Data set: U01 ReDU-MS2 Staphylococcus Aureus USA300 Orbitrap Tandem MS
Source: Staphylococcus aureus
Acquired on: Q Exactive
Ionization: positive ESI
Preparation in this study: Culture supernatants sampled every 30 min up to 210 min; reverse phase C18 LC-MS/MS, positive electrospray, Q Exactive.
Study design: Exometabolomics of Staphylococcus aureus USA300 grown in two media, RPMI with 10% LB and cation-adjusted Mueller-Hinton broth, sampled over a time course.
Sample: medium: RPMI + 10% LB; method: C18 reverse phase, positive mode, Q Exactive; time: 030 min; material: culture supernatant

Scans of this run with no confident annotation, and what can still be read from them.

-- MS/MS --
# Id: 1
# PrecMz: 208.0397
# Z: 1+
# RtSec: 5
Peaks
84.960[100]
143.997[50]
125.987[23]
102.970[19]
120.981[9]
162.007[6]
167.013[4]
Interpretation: Probably not a sample metabolite as such: calcium adduct ion, CaC7H10N3O2+. Estimated probability 0.80.

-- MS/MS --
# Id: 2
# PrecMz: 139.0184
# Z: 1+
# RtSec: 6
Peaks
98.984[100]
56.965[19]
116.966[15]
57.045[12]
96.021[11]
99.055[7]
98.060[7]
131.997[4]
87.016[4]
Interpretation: Small ions: 57.045 C2H5N2+.

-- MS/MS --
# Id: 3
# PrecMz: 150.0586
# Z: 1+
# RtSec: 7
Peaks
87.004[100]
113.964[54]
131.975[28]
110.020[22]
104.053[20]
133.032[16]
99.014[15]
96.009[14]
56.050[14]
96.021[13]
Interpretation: The ion is C5H12NO2S+. Much of the strong signal is not assigned to this ion.

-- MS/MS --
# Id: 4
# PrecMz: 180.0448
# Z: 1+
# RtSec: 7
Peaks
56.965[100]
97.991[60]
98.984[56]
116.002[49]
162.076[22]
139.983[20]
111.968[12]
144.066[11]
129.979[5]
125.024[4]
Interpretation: Probably not a sample metabolite as such: calcium adduct ion, CaC6H10N3O+. Estimated probability 0.73.

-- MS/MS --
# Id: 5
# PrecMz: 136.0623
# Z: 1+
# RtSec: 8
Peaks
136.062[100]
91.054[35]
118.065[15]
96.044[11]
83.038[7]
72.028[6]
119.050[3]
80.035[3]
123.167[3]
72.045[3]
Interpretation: Tentative composition C5H6N5+.

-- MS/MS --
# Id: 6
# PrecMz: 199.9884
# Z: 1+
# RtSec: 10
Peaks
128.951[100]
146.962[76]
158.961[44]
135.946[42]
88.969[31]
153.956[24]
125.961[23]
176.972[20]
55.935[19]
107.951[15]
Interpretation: Likely inorganic or metal-containing ion. Estimated probability 0.80.

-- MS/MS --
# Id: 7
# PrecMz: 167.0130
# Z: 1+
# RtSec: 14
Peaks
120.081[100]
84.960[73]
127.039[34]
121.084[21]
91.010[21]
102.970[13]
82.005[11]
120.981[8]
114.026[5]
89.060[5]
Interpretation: Probably not a sample metabolite as such: calcium adduct ion, CaC5H7N2O2+. A better scan would help confirm this. Estimated probability 0.84.

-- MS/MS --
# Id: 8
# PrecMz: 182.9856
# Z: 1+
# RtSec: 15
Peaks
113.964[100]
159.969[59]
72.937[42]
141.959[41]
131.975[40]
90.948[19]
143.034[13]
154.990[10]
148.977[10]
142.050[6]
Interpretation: Likely inorganic or metal-containing ion. Estimated probability 0.80.

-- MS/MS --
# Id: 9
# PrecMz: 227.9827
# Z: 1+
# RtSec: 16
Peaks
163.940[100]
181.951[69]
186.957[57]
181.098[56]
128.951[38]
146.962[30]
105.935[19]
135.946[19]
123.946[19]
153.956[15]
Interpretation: Likely inorganic or metal-containing ion. Estimated probability 0.80.

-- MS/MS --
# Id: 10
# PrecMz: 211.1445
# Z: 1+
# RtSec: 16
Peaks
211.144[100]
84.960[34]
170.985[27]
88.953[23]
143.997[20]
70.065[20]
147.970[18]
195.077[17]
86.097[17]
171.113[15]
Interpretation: Ion C11H19N2O2+, likely [M+H]+ of C11H18N2O2; structure open. Much of the strong signal is not assigned to this ion.

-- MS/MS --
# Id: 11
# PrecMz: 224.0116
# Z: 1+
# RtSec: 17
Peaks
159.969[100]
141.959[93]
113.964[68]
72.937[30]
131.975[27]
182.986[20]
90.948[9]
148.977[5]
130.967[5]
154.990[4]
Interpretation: Likely inorganic or metal-containing ion. Estimated probability 0.80.

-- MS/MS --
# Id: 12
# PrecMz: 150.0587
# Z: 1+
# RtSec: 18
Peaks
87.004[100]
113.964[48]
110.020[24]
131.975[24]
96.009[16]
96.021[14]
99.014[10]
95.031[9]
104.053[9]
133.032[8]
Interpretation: The ion is C5H12NO2S+. Much of the strong signal is not assigned to this ion.

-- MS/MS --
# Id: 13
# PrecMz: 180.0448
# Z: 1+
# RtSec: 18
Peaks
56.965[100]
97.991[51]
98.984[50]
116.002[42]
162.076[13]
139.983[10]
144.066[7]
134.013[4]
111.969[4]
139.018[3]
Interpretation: Probably not a sample metabolite as such: calcium adduct ion, CaC6H10N3O+. Estimated probability 0.73.

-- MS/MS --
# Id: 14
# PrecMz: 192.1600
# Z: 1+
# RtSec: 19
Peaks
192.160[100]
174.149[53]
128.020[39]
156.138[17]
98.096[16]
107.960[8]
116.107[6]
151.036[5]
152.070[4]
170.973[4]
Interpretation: [M+H]+ of C9H21NO3, probably Triisopropanolamine, CC(O)CN(CC(C)O)CC(C)O. Likely class: Organonitrogen compounds. Estimated probability 0.89.
Candidates for C9H21NO3 [M+H]+, with the chance of each: Triisopropanolamine, CC(O)CN(CC(C)O)CC(C)O 0.89 | none of these 0.11
Peaks: m/z 192.160 C9H22NO3+ precursor | m/z 174.149 C9H20NO2+ loss of H2O | m/z 156.138 C9H18NO+ loss of 2 H2O | m/z 116.107 C6H14NO+ loss of C3H8O2 | m/z 98.096 C6H12N+ loss of C3H10O3

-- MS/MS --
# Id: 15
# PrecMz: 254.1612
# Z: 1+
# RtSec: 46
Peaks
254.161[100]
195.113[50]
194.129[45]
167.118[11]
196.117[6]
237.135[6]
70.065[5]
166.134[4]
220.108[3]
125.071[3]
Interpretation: [M+H]+ of C11H19N5O2; a weak lead is Verpacamide A, NC(N)=NCCCC1NC(=O)C2CCCN2C1=O or something close to it. Likely class: Carboxylic acids and derivatives. Estimated probability 0.59.
Candidates for C11H19N5O2 [M+H]+, with the chance of each: Verpacamide A, NC(N)=NCCCC1NC(=O)C2CCCN2C1=O 0.59 | none of these 0.41
Peaks: m/z 254.161 C11H20N5O2+ precursor | m/z 237.135 C11H17N4O2+ loss of NH3 | m/z 195.113 C10H15N2O2+ loss of CH5N3 | m/z 194.129 C10H16N3O+ loss of CH4N2O | m/z 167.118 C9H15N2O+ loss of C2H5N3O | m/z 166.134 C9H16N3+ loss of C2H4N2O2 | m/z 125.071 C6H9N2O+ | m/z 70.065 C4H8N+

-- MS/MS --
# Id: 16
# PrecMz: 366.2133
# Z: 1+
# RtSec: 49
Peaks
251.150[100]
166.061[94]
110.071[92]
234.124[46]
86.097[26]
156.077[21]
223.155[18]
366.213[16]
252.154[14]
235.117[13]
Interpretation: [M+H]+ of C17H27N5O4; a weak lead is CC(C)CC(N)C(=O)NC(Cc1cnc[nH]1)C(=O)N1CCCC1C(=O)O or something close to it. Estimated probability 0.52.
Candidates for C17H27N5O4 [M+H]+, with the chance of each: CC(C)CC(N)C(=O)NC(Cc1cnc[nH]1)C(=O)N1CCCC1C(=O)O 0.39 | CCC(C)C(N)C(=O)NC(Cc1cnc[nH]1)C(=O)N1CCCC1C(=O)O 0.17 | none of these 0.44
Peaks: m/z 366.213 C17H28N5O4+ precursor | m/z 251.150 C12H19N4O2+ | m/z 234.124 C12H16N3O2+ | m/z 223.155 C11H19N4O+ | m/z 166.061 C7H8N3O2+ | m/z 156.077 C6H10N3O2+ | m/z 110.071 C5H8N3+ | m/z 86.097 C5H12N+

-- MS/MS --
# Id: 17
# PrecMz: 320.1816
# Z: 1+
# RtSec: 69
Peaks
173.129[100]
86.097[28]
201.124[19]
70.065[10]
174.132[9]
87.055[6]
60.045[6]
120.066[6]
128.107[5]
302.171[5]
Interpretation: Ion C13H26N3O6+, likely [M+H]+ of C13H25N3O6; structure open. Likely class: Polypeptides. Estimated probability 0.98.
Candidates for C13H25N3O6 [M+H]+, with the chance of each: Ser-Ile-Thr, CCC(C)C(NC(=O)C(N)CO)C(=O)NC(C(=O)O)C(C)O 0.30 | Ser-Leu-Thr, CC(C)CC(NC(=O)C(N)CO)C(=O)NC(C(=O)O)C(C)O 0.07 | none of these 0.63
Peaks: m/z 302.171 C13H24N3O5+ loss of H2O | m/z 201.124 C9H17N2O3+ | m/z 173.129 C8H17N2O2+ | m/z 128.107 C7H14NO+ | m/z 120.066 C4H10NO3+ | m/z 87.055 C3H7N2O+ | m/z 86.097 C5H12N+ | m/z 70.065 C4H8N+ | m/z 60.045 C2H6NO+

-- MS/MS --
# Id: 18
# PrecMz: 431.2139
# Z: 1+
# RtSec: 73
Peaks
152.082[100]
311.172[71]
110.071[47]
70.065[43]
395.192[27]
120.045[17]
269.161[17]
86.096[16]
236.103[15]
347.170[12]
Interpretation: Ion C18H31N4O8+, likely [M+H]+ of C18H30N4O8; structure open. Estimated probability 0.75.
Candidates for C18H30N4O8 [M+H]+, with the chance of each: CC(C)CC(NC(=O)C(Cc1c[nH]cn1)NCC1(O)OC(CO)C(O)C1O)C(=O)O (in silico) 0.06 | CC(C)CC(NC(=O)C(Cc1cnc[nH]1)NC1OC(CO)C(O)C(O)C1O)C(=O)O 0.05 | CCC(C)C(NC(=O)C(Cc1c[nH]cn1)NCC1(O)OC(CO)C(O)C1O)C(=O)O (in silico) 0.03 | none of these 0.86
Peaks: m/z 395.192 C18H27N4O6+ loss of 2 H2O | m/z 347.170 C16H27O8+ loss of C2H4N4 | m/z 269.161 C12H21N4O3+ | m/z 236.103 C11H14N3O3+ | m/z 152.082 C7H10N3O+ | m/z 120.045 C7H6NO+ | m/z 110.071 C5H8N3+ | m/z 86.096 C5H12N+ | m/z 70.065 C4H8N+

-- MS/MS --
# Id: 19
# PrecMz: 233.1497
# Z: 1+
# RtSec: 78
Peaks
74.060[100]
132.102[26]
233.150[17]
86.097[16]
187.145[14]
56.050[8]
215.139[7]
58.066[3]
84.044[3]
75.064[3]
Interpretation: Ion C10H21N2O4+, likely [M+H]+ of C10H20N2O4; structure open. Likely class: Carboxylic acids and derivatives. Estimated probability 0.99.
Candidates for C10H20N2O4 [M+H]+, with the chance of each: Threonylleucine, CC(C)CC(NC(=O)C(N)C(C)O)C(=O)O 0.30 | Thr-Ile, CCC(C)C(NC(=O)C(N)C(C)O)C(=O)O 0.10 | none of these 0.60
Peaks: m/z 233.150 C10H21N2O4+ precursor | m/z 215.139 C10H19N2O3+ loss of H2O | m/z 187.145 C9H19N2O2+ loss of CH2O2 | m/z 132.102 C6H14NO2+ | m/z 86.097 C5H12N+ | m/z 74.060 C3H8NO+ | m/z 56.050 C3H6N+

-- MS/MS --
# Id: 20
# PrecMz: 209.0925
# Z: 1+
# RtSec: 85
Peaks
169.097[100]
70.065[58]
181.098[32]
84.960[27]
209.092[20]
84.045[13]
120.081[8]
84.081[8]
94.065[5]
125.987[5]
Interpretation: Tentative composition C10H13N2O3+. Possibly formed in the source. Estimated probability 0.83.
Peaks: m/z 209.092 C10H13N2O3+ precursor | m/z 181.098 C9H13N2O2+ loss of CO | m/z 120.081 C8H10N+ loss of C2H3NO3 | m/z 94.065 C6H8N+ | m/z 84.081 C5H10N+ | m/z 84.045 C4H6NO+ | m/z 70.065 C4H8N+

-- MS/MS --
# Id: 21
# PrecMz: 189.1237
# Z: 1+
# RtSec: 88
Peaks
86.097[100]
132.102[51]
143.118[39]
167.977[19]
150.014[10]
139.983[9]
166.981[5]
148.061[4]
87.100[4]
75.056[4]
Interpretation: Ion C8H17N2O3+, likely [M+H]+ of C8H16N2O3; structure open. Likely class: Carboxylic acids and derivatives. A better scan would help confirm this. Estimated probability 0.93.
Candidates for C8H16N2O3 [M+H]+, with the chance of each: Gly-Leu, CC(C)CC(NC(=O)CN)C(=O)O 0.32 | Gly-Ile, CCC(C)C(NC(=O)CN)C(=O)O 0.07 | none of these 0.61
Peaks: m/z 143.118 C7H15N2O+ loss of CH2O2 | m/z 132.102 C6H14NO2+ loss of C2H3NO | m/z 86.097 C5H12N+

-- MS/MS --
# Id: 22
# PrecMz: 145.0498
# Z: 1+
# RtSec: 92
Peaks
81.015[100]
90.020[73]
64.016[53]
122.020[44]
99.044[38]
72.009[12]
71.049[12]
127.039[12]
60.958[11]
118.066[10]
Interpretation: The ion is C6H9O4+. Much of the strong signal is not assigned to this ion.

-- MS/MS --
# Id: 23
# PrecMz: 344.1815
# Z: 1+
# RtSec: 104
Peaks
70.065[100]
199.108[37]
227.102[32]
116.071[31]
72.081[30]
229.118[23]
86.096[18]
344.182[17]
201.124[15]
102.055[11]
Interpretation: [M+H]+ of C15H25N3O6; a weak lead is Pro-Glu-Val, CC(C)C(NC(=O)C(CCC(=O)O)NC(=O)C1CCCN1)C(=O)O or something close to it. Estimated probability 0.63.
Candidates for C15H25N3O6 [M+H]+, with the chance of each: Pro-Glu-Val, CC(C)C(NC(=O)C(CCC(=O)O)NC(=O)C1CCCN1)C(=O)O 0.63 | none of these 0.37
Peaks: m/z 344.182 C15H26N3O6+ precursor | m/z 229.118 C10H17N2O4+ | m/z 227.102 C10H15N2O4+ | m/z 201.124 C9H17N2O3+ | m/z 199.108 C9H15N2O3+ | m/z 116.071 C5H10NO2+ | m/z 102.055 C4H8NO2+ | m/z 86.096 C5H12N+ | m/z 72.081 C4H10N+ | m/z 70.065 C4H8N+

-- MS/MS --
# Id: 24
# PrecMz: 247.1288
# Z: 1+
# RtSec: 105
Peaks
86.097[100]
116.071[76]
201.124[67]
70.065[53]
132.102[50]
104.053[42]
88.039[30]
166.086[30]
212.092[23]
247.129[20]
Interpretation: Ion C10H19N2O5+, likely [M+H]+ of C10H18N2O5; structure open. Likely class: Carboxylic acids and derivatives. Estimated probability 0.95.
Candidates for C10H18N2O5 [M+H]+, with the chance of each: Asp-Ile, CCC(C)C(NC(=O)C(N)CC(=O)O)C(=O)O 0.30 | aspartylleucine, CC(C)CC(NC(=O)C(N)CC(=O)O)C(=O)O 0.18 | none of these 0.52
Peaks: m/z 247.129 C10H19N2O5+ precursor | m/z 212.092 C10H14NO4+ loss of H2O + NH3 | m/z 201.124 C9H17N2O3+ loss of CH2O2 | m/z 166.086 C9H12NO2+ loss of CH7NO3 | m/z 132.102 C6H14NO2+ | m/z 116.071 C5H10NO2+ | m/z 88.039 C3H6NO2+ | m/z 86.097 C5H12N+ | m/z 70.065 C4H8N+

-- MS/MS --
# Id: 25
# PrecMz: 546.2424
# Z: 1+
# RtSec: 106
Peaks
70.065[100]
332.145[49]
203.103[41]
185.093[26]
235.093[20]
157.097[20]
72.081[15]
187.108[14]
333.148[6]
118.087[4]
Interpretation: Ion C22H36N5O11+, likely [M+H]+ of C22H35N5O11; structure open. A better scan would help confirm this. Estimated probability 0.73.
Peaks: m/z 332.145 C13H22N3O7+ | m/z 235.093 C8H15N2O6+ | m/z 203.103 C8H15N2O4+ | m/z 187.108 C8H15N2O3+ | m/z 185.093 C8H13N2O3+ | m/z 157.097 C7H13N2O2+ | m/z 118.087 C5H12NO2+ | m/z 72.081 C4H10N+ | m/z 70.065 C4H8N+

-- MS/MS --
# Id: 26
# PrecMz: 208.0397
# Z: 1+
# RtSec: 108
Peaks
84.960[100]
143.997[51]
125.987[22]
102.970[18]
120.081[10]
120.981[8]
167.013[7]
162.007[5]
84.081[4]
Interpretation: Probably not a sample metabolite as such: calcium adduct ion, CaC7H10N3O2+. Estimated probability 0.80.

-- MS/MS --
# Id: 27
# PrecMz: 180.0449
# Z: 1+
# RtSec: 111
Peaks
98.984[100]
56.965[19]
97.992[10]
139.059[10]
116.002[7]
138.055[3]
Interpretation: Probably not a sample metabolite as such: calcium adduct ion, CaC6H10N3O+. A better scan would help confirm this. Estimated probability 0.72.

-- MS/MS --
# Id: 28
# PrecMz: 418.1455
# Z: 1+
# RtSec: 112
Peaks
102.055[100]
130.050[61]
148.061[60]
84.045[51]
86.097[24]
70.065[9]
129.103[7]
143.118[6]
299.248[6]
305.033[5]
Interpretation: Ion C16H24N3O10+, likely [M+H]+ of C16H23N3O10; structure open. Estimated probability 0.77.
Peaks: m/z 148.061 C5H10NO4+ | m/z 143.118 C7H15N2O+ | m/z 130.050 C5H8NO3+ | m/z 129.103 C6H13N2O+ | m/z 102.055 C4H8NO2+ | m/z 86.097 C5H12N+ | m/z 84.045 C4H6NO+ | m/z 70.065 C4H8N+

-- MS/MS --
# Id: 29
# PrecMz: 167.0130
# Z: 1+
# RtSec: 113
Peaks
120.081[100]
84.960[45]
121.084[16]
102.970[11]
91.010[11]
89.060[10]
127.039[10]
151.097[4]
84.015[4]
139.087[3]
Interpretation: Unknown.

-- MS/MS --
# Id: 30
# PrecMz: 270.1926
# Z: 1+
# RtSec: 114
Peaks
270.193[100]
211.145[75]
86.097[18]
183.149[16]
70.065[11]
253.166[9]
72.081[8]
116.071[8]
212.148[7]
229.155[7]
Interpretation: [M+H]+ of C12H23N5O2; a weak lead is cyclo(L-Leu-Arg), CC(C)CC1NC(=O)C(CCCNC(=N)N)NC1=O or something close to it. Likely class: Carboxylic acids and derivatives. Estimated probability 0.50.
Candidates for C12H23N5O2 [M+H]+, with the chance of each: cyclo(L-Leu-Arg), CC(C)CC1NC(=O)C(CCCNC(=N)N)NC1=O 0.36 | CCC(C)C1NC(=O)C(CCCNC(=N)N)NC1=O (in silico) 0.08 | none of these 0.56
Peaks: m/z 270.193 C12H24N5O2+ precursor | m/z 253.166 C12H21N4O2+ loss of NH3 | m/z 211.145 C11H19N2O2+ loss of CH5N3 | m/z 183.149 C10H19N2O+ loss of C2H5N3O | m/z 116.071 C5H10NO2+ | m/z 86.097 C5H12N+ | m/z 72.081 C4H10N+ | m/z 70.065 C4H8N+

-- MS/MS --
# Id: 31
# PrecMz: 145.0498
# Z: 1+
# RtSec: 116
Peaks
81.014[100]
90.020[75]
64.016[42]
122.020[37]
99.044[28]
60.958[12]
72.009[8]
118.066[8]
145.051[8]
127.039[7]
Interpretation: The ion is C6H9O4+. Much of the strong signal is not assigned to this ion.

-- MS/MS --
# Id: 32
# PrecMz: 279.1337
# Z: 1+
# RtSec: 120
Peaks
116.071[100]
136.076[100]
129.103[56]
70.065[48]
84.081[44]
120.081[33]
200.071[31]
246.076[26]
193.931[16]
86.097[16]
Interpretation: [M+H]+ of C14H18N2O4; a weak lead is tyrosyl-proline, NC(Cc1ccc(O)cc1)C(=O)N1CCCC1C(=O)O or something close to it. Likely class: Carboxylic acids and derivatives. Estimated probability 0.58.
Candidates for C14H18N2O4 [M+H]+, with the chance of each: tyrosyl-proline, NC(Cc1ccc(O)cc1)C(=O)N1CCCC1C(=O)O 0.22 | none of these 0.78
Peaks: m/z 200.071 C12H10NO2+ loss of C2H9NO2 | m/z 136.076 C8H10NO+ | m/z 129.103 C6H13N2O+ | m/z 120.081 C8H10N+ | m/z 116.071 C5H10NO2+ | m/z 86.097 C5H12N+ | m/z 84.081 C5H10N+ | m/z 70.065 C4H8N+

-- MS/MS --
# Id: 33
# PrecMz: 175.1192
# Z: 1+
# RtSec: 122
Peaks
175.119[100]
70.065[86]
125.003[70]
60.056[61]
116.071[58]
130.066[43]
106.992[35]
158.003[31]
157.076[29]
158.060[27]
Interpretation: [M+H]+ of C6H14N4O2, probably Arginine, NC(N)=NCCCC(N)C(=O)O.

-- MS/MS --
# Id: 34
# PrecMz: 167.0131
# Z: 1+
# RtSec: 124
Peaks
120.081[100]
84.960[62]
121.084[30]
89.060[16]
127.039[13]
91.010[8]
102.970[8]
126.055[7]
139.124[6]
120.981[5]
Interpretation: Not annotated.
